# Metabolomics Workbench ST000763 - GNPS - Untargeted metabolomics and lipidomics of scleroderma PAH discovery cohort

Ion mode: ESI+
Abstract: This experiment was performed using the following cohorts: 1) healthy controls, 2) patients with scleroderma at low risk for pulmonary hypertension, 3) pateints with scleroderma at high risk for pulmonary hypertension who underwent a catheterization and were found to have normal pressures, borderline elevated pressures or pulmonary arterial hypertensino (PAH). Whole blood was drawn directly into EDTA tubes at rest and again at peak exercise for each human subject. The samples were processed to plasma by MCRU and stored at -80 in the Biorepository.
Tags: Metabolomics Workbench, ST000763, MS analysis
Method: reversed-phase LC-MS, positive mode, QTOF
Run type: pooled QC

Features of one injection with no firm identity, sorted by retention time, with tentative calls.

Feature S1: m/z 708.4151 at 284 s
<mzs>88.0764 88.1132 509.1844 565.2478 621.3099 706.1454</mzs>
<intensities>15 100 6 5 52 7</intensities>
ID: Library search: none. Formula: undetermined. By mass alone: 88.1132 C5H14N+, 88.0764 C4H10NO+.

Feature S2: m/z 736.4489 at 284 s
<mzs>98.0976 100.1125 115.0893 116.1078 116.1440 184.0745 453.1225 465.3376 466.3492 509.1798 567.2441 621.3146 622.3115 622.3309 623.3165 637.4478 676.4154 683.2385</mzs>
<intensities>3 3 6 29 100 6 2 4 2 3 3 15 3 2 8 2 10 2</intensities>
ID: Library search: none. Formula: undetermined. By mass alone: 116.1440 C7H18N+, 116.1078 C6H14NO+.

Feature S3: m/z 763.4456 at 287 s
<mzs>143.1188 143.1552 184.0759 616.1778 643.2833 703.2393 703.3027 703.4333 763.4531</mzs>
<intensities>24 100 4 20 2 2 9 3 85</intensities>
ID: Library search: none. Formula: undetermined. By mass alone: 143.1552 C8H19N2+, 143.1188 C7H15N2O+.

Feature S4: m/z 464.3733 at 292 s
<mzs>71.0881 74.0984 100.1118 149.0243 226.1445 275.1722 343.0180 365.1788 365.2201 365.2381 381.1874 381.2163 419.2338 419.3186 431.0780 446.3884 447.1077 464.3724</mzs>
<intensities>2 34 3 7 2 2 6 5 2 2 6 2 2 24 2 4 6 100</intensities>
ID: Tentative composition C28H50NO4+. A better scan would help confirm this.

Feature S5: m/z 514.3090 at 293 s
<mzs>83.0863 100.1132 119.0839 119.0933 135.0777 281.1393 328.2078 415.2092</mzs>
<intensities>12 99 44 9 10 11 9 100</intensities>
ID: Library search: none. Formula: undetermined. By mass alone: 100.1132 C6H14N+, 83.0863 C6H11+.

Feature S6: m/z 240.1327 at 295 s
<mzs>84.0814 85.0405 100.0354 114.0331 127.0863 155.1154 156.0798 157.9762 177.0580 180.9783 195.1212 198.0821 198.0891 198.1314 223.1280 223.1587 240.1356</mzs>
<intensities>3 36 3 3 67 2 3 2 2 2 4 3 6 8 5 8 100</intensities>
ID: Tentative composition C11H18N3O3+.
Peak formulas, by exact mass: 240.1356: precursor; 198.0891: C8H12N3O3+ loss of C3H6; 127.0863: C6H11N2O+; 85.0405: C3H5N2O+; 84.0814: C5H10N+

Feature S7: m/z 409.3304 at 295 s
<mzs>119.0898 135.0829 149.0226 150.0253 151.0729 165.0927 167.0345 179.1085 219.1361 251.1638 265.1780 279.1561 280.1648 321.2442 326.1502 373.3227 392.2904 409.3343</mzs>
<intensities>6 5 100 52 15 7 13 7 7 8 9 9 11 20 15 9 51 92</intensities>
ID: Tentative composition C25H45O4+. A better scan would help confirm this.

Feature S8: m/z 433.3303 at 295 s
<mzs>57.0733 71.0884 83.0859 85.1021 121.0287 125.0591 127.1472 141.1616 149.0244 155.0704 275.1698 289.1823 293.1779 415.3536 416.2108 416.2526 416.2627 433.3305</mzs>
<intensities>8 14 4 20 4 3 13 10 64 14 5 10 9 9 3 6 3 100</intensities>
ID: C27H45O4+; most likely C27H44O4 as [M+H]+. No structure assigned.
Peak formulas, by exact mass: 433.3305: precursor; 289.1823: C18H25O3+; 155.0704: C8H11O3+; 149.0244: C8H5O3+; 127.1472: C9H19+; 125.0591: C7H9O2+; 121.0287: C7H5O2+; 85.1021: C6H13+; 83.0859: C6H11+
Ranked candidates for C27H44O4 [M+H]+: 0.30 2-O-decyl 1-O-nonyl benzene-1,2-dicarboxylate, CCCCCCCCCCOC(=O)c1ccccc1C(=O)OCCCCCCCCC; 0.03 CC(C)CCCCCCCOC(=O)c1ccccc1C(=O)OCCCCCCC(C)C; 0.03 CC(CCCOC(=O)c1ccccc1C(=O)OCCC(C)CC(C)(C)C)CC(C)(C)C (in silico); 0.64 other

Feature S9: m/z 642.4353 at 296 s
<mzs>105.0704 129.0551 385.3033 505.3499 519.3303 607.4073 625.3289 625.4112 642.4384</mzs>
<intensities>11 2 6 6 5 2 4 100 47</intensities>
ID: Tentative composition C38H60NO7+.
Peak formulas, by exact mass: 642.4384: precursor; 625.4112: C38H57O7+ loss of NH3; 519.3303: C30H47O7+; 505.3499: C30H49O6+; 105.0704: C8H9+
Ranked candidates for C38H56O7 [M+NH4]+: 0.10 CCCCCCCCCCCCCCCC(=O)OCC(O)C1OC(c2ccc(C)cc2)OC2COC(c3ccc(C)cc3)OC21 (in silico); 0.90 other

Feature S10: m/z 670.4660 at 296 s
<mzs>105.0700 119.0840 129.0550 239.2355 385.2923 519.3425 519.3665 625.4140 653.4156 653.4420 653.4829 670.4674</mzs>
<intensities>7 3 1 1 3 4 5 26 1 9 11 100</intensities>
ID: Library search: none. Formula: undetermined. Mass differences fit NH3 to 653.4420. By mass alone: 105.0700 C8H9+.

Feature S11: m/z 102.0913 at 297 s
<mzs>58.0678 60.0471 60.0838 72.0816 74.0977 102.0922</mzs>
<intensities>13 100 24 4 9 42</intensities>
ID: Tentative composition C5H12NO+.

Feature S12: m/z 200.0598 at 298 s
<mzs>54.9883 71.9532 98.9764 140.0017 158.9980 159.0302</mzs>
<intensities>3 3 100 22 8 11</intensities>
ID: Probably not a sample metabolite as such: calcium adduct ion, CaC7H14NO3+.

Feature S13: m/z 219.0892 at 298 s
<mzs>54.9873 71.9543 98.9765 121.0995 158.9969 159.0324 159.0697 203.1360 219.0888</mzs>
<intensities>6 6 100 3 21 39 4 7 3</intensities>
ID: Likely metal adduct ion.

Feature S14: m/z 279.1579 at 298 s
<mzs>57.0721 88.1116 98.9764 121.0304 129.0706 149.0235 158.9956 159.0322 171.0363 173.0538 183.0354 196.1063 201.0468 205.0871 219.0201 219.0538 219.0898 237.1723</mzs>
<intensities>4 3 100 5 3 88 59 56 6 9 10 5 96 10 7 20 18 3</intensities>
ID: Tentative composition C16H23O4+. Possibly formed in the source. Some main peaks are unassigned, so the spectrum may be mixed.

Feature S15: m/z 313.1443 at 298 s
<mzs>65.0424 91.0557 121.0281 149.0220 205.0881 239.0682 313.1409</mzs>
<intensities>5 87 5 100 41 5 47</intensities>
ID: Tentative composition C19H21O4+. A better scan would help confirm this.

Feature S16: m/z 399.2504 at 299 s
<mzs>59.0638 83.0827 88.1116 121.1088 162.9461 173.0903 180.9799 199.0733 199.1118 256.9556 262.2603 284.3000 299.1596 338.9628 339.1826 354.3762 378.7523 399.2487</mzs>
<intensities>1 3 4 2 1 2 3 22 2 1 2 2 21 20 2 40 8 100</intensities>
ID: Tentative composition C18H40O7P+.

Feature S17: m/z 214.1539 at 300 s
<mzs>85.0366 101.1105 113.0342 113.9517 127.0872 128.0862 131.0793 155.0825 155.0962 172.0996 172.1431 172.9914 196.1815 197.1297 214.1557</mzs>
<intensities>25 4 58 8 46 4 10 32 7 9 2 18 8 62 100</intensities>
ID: C10H20N3O2+; most likely C10H19N3O2 as [M+H]+. No structure assigned. A better scan would help confirm this.
Peak formulas, by exact mass: 214.1557: precursor; 197.1297: C10H17N2O2+ loss of NH3; 155.0825: C7H11N2O2+ loss of C3H9N; 127.0872: C6H11N2O+ loss of C4H9NO; 113.0342: C4H5N2O2+

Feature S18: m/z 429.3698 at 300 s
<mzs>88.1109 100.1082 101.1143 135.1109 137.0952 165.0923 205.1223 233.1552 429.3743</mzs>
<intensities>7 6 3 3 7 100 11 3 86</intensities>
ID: C29H49O2+; most likely C29H48O2 as [M+H]+. No structure assigned.
Peak formulas, by exact mass: 429.3743: precursor; 205.1223: C13H17O2+; 165.0923: C10H13O2+; 137.0952: C9H13O+
Ranked candidates for C29H48O2 [M+H]+: 0.19 Cc1c(C)c2c(c(C)c1O)CCC(C)(C=CCC(C)CCCC(C)CCCC(C)C)O2; 0.05 Cc1c(C)c2c(c(C)c1O)CCC(C)(CCCC(C)CCCC(C)CCC1CC1C)O2; 0.04 C=C(C)C(CCC(C)CCCC(C)C)CCC1(C)CCc2c(C)c(O)c(C)c(C)c2O1; 0.03 CCCCCCCCCCCCCC=CCC1(C)CCc2c(C)c(O)c(C)c(C)c2O1; 0.69 other

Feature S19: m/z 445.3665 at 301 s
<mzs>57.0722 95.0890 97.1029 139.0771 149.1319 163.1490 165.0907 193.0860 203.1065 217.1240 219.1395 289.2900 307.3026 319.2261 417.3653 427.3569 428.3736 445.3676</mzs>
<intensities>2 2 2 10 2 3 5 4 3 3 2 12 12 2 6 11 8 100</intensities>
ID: Ion formula C29H49O3+; adduct and structure open.

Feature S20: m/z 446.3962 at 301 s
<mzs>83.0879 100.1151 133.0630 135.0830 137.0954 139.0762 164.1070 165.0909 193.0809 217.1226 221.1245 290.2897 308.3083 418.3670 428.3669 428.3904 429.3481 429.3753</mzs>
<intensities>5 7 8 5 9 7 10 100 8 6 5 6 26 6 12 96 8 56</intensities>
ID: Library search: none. Formula candidates: C29H52NO2+ (score 0.35, explains 67%).

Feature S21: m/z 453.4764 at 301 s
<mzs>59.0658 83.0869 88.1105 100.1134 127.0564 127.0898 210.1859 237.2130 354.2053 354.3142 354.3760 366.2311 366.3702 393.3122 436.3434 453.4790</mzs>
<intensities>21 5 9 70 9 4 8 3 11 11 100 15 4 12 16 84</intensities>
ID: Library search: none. Formula candidates: C29H61N2O+ (score 0.33, explains 37%). By mass alone: 100.1134 C6H14N+.

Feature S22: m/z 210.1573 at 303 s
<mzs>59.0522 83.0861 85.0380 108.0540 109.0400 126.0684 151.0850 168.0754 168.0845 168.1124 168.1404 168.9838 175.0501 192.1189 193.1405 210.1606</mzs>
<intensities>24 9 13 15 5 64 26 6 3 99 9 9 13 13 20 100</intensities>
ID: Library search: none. Formula: undetermined. Mass differences fit C3H9N to 151.0850. By mass alone: 83.0861 C6H11+.

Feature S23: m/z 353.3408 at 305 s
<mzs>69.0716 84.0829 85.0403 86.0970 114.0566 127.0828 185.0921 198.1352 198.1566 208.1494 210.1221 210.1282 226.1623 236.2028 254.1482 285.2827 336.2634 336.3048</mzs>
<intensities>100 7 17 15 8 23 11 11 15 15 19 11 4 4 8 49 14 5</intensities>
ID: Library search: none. Formula: undetermined. By mass alone: 86.0970 C5H12N+, 85.0403 C3H5N2O+.

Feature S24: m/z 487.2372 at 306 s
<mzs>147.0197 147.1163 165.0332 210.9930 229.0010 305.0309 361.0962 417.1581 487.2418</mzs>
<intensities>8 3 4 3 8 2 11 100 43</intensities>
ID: C24H41O6P2+; most likely C24H40O6P2 as [M+H]+. No structure assigned.
Peak formulas, by exact mass: 487.2418: precursor; 417.1581: C19H31O6P2+ loss of C5H10; 361.0962: C15H23O6P2+; 147.0197: C5H8O3P+
Ranked candidates for C24H40O6P2 [M+H]+: 0.20 CC(C)(C)COP1OCC2(CO1)COP(Oc1ccc(C(C)(C)C)cc1C(C)(C)C)OC2 (in silico); 0.80 other

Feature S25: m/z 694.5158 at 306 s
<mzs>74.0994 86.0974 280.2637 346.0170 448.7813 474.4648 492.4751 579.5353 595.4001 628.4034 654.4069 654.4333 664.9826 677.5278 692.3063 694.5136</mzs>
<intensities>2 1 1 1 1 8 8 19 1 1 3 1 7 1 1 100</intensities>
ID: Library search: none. Formula candidates: C40H73NO6P+ (score 0.30, explains 58%).
